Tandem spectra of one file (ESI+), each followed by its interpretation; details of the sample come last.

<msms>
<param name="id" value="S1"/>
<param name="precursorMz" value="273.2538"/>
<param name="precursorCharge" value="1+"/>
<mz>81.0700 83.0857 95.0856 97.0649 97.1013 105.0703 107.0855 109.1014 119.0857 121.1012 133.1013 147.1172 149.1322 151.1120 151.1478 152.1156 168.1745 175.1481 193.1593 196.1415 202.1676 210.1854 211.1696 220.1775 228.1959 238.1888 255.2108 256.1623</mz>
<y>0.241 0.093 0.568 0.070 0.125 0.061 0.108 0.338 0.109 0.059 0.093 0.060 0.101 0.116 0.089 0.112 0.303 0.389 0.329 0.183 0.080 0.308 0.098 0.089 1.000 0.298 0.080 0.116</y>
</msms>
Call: Candidate ion formulas, none certain: C15H33N2O2+ (score 0.15, explains 63%). Mass differences fit C2H7N to 228.1959. Fragments with one fitting formula: 168.1745 C11H22N+, 151.1478 C11H19+, 109.1014 C8H13+, 97.1013 C7H13+, 95.0856 C7H11+, 83.0857 C6H11+, 81.0700 C6H9+. Retention 247 s.

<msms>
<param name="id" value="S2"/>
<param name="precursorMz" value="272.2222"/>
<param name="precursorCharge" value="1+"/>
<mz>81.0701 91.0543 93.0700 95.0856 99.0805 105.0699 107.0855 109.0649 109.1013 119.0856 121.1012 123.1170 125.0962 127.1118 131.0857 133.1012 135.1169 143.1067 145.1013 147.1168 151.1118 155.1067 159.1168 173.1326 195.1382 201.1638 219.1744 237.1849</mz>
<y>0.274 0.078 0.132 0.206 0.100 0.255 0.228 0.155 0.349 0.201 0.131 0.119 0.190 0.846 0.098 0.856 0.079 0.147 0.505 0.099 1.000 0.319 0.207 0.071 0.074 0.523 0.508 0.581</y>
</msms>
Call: Ion C15H30NO3+, likely [M+NH4]+ of C15H26O3; structure open. Retention 240 s.
Fragment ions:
81.0701 C6H9+ (C9H21NO3 lost)
91.0543 C7H7+ (C8H23NO3 lost)
93.0700 C7H9+ (C8H21NO3 lost)
95.0856 C7H11+ (C8H19NO3 lost)
99.0805 C6H11O+ (C9H19NO2 lost)
105.0699 C8H9+ (C7H21NO3 lost)
107.0855 C8H11+ (C7H19NO3 lost)
109.0649 C7H9O+ (C8H21NO2 lost)
109.1013 C8H13+ (C7H17NO3 lost)
119.0856 C9H11+ (C6H19NO3 lost)
121.1012 C9H13+ (C6H17NO3 lost)
123.1170 C9H15+ (C6H15NO3 lost)
125.0962 C8H13O+ (C7H17NO2 lost)
127.1118 C8H15O+ (C7H15NO2 lost)
131.0857 C10H11+ (C5H19NO3 lost)
133.1012 C10H13+ (C5H17NO3 lost)
135.1169 C10H15+ (C5H15NO3 lost)
143.1067 C8H15O2+ (C7H15NO lost)
145.1013 C11H13+ (C4H17NO3 lost)
147.1168 C11H15+ (C4H15NO3 lost)
155.1067 C9H15O2+ (C6H15NO lost)
159.1168 C12H15+ (C3H15NO3 lost)
173.1326 C13H17+ (C2H13NO3 lost)
195.1382 C12H19O2+ (C3H11NO lost)
201.1638 C15H21+ (H9NO3 lost)
219.1744 C15H23O+ (2 H2O + NH3 lost)
237.1849 C15H25O2+ (H2O + NH3 lost)

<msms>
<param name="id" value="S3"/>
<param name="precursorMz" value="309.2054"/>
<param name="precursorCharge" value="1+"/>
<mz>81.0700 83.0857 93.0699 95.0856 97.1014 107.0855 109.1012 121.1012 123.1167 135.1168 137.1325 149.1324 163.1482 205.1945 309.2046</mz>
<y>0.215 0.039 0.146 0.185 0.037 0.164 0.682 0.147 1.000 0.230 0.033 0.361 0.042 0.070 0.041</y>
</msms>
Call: Best ion formula, uncertain: C18H29O4+. Retention 280 s.
Fragment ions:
81.0700 C6H9+
93.0699 C7H9+
95.0856 C7H11+
107.0855 C8H11+
109.1012 C8H13+
121.1012 C9H13+ (C9H16O4 lost)
123.1167 C9H15+ (C9H14O4 lost)
135.1168 C10H15+ (C8H14O4 lost)
149.1324 C11H17+ (C7H12O4 lost)
163.1482 C12H19+ (C6H10O4 lost)
205.1945 C15H25+ (C3H4O4 lost)
309.2046 precursor

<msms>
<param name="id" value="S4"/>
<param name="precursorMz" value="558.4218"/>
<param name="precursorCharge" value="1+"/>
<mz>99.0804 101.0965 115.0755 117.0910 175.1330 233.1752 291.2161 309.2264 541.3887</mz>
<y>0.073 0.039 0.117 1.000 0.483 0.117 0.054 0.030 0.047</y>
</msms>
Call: [M+NH4]+ of C27H56O10; best candidate, uncertain: PPG (9), CC(O)COC(C)COC(C)COC(C)COC(C)COC(C)COC(C)COC(C)COC(C)CO. Likely class: Organooxygen compounds. Retention 251 s.
Fragment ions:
99.0804 C6H11O+
115.0755 C6H11O2+
117.0910 C6H13O2+
175.1330 C9H19O3+
233.1752 C12H25O4+
291.2161 C15H31O5+
Chance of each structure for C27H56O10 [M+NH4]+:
PPG (9), CC(O)COC(C)COC(C)COC(C)COC(C)COC(C)COC(C)COC(C)COC(C)CO: 0.67
other: 0.33

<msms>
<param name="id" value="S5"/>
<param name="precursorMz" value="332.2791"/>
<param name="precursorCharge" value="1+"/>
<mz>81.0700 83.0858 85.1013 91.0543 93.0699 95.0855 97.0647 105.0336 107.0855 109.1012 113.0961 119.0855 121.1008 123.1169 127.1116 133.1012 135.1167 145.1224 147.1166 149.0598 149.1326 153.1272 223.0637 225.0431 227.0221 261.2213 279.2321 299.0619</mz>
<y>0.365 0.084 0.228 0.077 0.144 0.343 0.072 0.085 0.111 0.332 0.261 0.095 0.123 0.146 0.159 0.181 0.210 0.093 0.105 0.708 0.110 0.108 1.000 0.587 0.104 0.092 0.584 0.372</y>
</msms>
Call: Likely siloxane background ion. Retention 300 s.

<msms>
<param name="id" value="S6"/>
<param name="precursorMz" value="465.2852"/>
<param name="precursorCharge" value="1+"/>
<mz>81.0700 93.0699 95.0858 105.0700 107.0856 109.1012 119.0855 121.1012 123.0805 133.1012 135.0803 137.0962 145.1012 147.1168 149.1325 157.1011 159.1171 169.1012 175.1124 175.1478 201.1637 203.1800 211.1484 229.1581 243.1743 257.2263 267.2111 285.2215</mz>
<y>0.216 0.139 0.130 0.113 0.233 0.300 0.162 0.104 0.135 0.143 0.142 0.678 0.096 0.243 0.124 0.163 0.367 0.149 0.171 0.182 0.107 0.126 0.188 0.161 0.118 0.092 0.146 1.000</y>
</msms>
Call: Ion C26H41O7+, likely [M+H]+ of C26H40O7; structure open. Retention 242 s.
Fragment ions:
81.0700 C6H9+
93.0699 C7H9+
95.0858 C7H11+
105.0700 C8H9+
107.0856 C8H11+
109.1012 C8H13+
119.0855 C9H11+
121.1012 C9H13+
123.0805 C8H11O+
133.1012 C10H13+
135.0803 C9H11O+
137.0962 C9H13O+
145.1012 C11H13+
147.1168 C11H15+
149.1325 C11H17+
157.1011 C12H13+
159.1171 C12H15+
169.1012 C13H13+
175.1124 C12H15O+
175.1478 C13H19+
201.1637 C15H21+
203.1800 C15H23+
211.1484 C16H19+
229.1581 C16H21O+
243.1743 C17H23O+
257.2263 C19H29+
267.2111 C20H27+ (C6H14O7 lost)
285.2215 C20H29O+ (C6H12O6 lost)
Chance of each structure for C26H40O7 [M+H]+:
CC(=O)OCC=C(CCC1(C)C(C)CCC2(C)C(C)C(=O)C(OC(C)=O)CC12)COC(C)=O: 0.06
C=C1CC2OC(C3C(C(C)C)CCC(C)(OC(C)=O)C23)C(C)(OC(C)=O)CCC1OC(C)=O: 0.04
other: 0.90

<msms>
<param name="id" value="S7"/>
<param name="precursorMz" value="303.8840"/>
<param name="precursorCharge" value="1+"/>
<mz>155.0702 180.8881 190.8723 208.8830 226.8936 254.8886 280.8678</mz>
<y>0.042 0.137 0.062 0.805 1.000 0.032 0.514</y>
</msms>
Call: Likely inorganic or metal-containing ion. Retention 277 s.

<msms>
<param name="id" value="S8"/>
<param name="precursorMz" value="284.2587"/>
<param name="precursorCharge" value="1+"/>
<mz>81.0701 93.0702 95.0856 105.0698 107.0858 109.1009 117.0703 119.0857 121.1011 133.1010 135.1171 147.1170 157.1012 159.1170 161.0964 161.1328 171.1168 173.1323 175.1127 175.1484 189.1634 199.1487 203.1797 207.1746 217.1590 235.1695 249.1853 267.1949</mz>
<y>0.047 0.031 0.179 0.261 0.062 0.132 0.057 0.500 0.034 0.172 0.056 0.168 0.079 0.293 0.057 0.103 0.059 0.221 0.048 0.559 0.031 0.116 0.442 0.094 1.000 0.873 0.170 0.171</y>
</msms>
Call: Best ion formula, uncertain: C17H34NO2+. Some main peaks are unassigned, so the spectrum may be mixed. Retention 258 s.

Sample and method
Sample origin: Eutypa lata
Mass spectrometer: Q Exactive
Preparation in this study: Fungal culture extracts analysed by LC-MS on a Q Exactive.
Run details: treatment: iron added; extract: culture extract
Project: Fungal siderophores with iron-addition
Tags: wine, fungus, siderophore, iron
Accession: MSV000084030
